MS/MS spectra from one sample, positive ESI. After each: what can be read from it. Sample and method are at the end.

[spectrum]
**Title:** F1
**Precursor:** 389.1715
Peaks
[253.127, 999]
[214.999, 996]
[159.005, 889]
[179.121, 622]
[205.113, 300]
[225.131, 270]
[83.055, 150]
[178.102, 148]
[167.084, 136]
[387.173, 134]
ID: No formula scored well. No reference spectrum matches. RT 195 s.

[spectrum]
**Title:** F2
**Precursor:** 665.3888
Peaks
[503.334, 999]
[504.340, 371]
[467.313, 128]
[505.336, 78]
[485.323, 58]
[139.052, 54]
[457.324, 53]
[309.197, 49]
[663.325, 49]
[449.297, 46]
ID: Best ion formula, uncertain: C34H58NaO11+. RT 206 s.
Peaks:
m/z 503.334 C28H48NaO6+
m/z 485.323 C28H46NaO5+
m/z 467.313 C28H44NaO4+

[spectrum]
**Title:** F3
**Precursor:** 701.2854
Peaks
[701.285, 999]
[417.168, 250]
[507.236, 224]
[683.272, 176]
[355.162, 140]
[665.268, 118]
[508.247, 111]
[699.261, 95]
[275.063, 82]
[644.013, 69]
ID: Mass differences fit H2O to 683.272. Tentative formulas, best first: C40H42N2NaO8+, score 0.26. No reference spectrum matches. RT 169 s.

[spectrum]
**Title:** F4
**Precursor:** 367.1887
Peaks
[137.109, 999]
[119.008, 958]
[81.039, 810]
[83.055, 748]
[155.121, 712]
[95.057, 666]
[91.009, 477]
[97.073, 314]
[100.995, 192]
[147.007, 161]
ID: No formula scored well. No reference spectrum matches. RT 195 s.

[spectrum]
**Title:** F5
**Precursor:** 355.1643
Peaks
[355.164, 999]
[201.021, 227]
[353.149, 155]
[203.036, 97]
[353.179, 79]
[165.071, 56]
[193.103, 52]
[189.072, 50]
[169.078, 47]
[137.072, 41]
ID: Best ion formula, uncertain: C18H24N2NaO4+. This scan alone may not settle the call. RT 174 s.

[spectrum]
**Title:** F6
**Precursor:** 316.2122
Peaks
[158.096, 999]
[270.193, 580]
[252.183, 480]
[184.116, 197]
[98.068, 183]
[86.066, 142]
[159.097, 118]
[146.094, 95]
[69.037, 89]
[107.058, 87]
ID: No formula scored well. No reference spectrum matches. RT 179 s.

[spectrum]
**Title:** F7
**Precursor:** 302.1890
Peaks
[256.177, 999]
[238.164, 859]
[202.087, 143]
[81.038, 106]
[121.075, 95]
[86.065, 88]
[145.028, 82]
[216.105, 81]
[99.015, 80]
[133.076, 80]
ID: No formula scored well. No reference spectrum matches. RT 169 s.

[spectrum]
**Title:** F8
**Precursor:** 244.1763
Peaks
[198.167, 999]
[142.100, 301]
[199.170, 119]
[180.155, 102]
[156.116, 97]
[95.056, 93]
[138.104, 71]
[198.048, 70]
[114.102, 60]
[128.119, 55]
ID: By mass alone: 128.119 C6H14N3+. No formula scored well. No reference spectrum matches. RT 190 s.

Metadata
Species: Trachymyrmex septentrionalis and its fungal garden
MS platform: impact HD
Extract: dichloromethane:methanol 2:1
Latitude and longitude as deposited: 34.59 N, 78.45 W
Material: fungus garden
Data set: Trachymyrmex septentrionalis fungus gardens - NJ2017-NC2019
